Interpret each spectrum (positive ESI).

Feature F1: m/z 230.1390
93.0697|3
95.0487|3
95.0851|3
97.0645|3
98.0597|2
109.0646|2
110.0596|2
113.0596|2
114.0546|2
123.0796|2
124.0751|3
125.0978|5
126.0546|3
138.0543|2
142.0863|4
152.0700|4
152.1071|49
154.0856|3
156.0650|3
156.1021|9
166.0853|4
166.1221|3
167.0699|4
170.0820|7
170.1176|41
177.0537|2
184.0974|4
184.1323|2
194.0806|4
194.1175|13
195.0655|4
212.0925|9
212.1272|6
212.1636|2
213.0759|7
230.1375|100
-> Neutral losses: 2 H2O to 194.1175, C2H4O2 to 170.1176. Peaks explained: 194.1175 C11H16NO2+, 170.1176 C9H16NO2+, 152.1071 C9H14NO+. Likely formula C11H19NO4 ([M+H]+, ion C11H20NO4+). Retention time: 2.1 min.

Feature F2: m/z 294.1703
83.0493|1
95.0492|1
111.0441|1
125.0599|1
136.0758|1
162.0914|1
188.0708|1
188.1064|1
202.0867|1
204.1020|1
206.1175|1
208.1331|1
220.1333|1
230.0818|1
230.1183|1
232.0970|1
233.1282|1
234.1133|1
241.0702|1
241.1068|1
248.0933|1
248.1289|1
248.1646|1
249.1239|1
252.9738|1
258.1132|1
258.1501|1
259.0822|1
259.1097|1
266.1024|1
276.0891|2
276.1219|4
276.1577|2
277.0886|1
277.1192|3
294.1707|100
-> Neutral losses: 2 H2O to 258.1501, CH2O2 to 248.1646, C2H6O to 248.1289. Assigned ions: 234.1133 C13H16NO3+, 232.0970 C13H14NO3+, 230.1183 C14H16NO2+, 95.0492 C6H7O+. Tentative composition C16H24NO4+. Retention time: 2.2 min.

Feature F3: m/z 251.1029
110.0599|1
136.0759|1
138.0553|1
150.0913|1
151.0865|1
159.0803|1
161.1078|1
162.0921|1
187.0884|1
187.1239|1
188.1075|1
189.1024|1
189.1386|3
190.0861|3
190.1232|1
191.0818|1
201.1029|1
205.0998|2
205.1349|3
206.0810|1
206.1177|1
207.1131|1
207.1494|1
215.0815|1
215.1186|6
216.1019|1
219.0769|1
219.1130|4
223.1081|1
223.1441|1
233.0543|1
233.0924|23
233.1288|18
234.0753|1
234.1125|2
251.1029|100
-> Neutral losses: H2O to 233.0924. Fragment formulas: 233.0924 C12H13N2O3+, 215.0815 C12H11N2O2+, 207.1131 C11H15N2O2+, 190.0861 C11H12NO2+. The ion is C12H15N2O4+. Retention time: 2.3 min.

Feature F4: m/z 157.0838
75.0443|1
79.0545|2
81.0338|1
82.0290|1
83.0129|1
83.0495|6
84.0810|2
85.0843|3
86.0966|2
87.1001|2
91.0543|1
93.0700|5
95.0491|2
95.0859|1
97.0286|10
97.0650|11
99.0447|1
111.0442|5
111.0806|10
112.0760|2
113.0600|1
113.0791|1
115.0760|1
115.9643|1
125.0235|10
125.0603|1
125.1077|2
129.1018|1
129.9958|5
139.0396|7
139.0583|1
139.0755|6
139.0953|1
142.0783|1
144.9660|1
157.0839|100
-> Small ions: 113.0600 C6H9O2+, 112.0760 C6H10NO+, 111.0442 C6H7O2+, 97.0286 C5H5O2+, 84.0810 C5H10N+, 83.0495 C5H7O+, 83.0129 C4H3O2+, 81.0338 C5H5O+. Retention time: 2.3 min.

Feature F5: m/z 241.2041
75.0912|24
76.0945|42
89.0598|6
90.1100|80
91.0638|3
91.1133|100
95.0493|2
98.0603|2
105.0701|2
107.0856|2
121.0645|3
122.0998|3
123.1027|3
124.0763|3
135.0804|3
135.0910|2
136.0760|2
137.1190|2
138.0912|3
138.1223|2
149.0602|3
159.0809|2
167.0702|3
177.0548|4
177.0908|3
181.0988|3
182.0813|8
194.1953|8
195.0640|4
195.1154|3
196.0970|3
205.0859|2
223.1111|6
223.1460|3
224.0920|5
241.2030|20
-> No annotation. Retention time: 2.4 min.

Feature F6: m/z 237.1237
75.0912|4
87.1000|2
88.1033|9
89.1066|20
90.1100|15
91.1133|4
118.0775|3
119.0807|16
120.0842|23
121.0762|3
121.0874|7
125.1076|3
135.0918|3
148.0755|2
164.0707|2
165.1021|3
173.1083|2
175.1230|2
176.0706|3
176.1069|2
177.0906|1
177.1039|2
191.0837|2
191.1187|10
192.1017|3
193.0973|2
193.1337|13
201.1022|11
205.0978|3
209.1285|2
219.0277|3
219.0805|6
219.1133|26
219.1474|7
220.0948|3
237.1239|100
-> Neutral losses: H2O to 219.1133, 2 H2O to 201.1022, CO2 to 193.1337, CH2O2 to 191.1187. Fragment formulas: 219.1133 C12H15N2O2+, 89.1066 C4H13N2+. Tentative composition C12H17N2O3+. Retention time: 2.4 min.

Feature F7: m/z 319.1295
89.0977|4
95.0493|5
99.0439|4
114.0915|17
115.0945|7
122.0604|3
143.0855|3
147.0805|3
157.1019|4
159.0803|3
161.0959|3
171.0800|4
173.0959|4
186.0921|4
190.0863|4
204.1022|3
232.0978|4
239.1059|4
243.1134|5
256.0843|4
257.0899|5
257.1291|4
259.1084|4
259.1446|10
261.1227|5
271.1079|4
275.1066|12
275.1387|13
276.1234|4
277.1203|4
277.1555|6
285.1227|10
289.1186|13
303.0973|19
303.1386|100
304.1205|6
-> Neutral losses: CH2O to 289.1186, CO2 to 275.1387. Tentative composition C16H19N2O5+. Another ion of the same compound would help confirm this. Some main peaks are unassigned, so the spectrum may be mixed. Retention time: 2.6 min.

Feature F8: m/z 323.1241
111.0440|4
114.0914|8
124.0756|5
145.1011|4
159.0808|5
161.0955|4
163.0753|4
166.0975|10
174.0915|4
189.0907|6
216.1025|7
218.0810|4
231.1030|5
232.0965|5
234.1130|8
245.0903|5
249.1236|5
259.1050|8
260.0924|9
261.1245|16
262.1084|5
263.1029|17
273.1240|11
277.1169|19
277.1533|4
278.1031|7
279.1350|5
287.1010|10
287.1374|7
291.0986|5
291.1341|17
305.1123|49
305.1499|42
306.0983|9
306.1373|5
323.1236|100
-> Neutral losses: NH3 to 306.0983, CO2 to 279.1350, CH3NO to 278.1031, C2H4O2 to 263.1029. Fragment formulas: 306.0983 C15H16NO6+, 263.1029 C13H15N2O4+, 261.1245 C14H17N2O3+, 260.0924 C14H14NO4+. The ion is C15H19N2O6+. Retention time: 2.7 min.

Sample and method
Source given for the study: environmental samples
MS platform: Q Exactive
Time: initial
Extract: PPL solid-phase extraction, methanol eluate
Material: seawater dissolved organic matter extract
Setting: dark incubation experiment
Data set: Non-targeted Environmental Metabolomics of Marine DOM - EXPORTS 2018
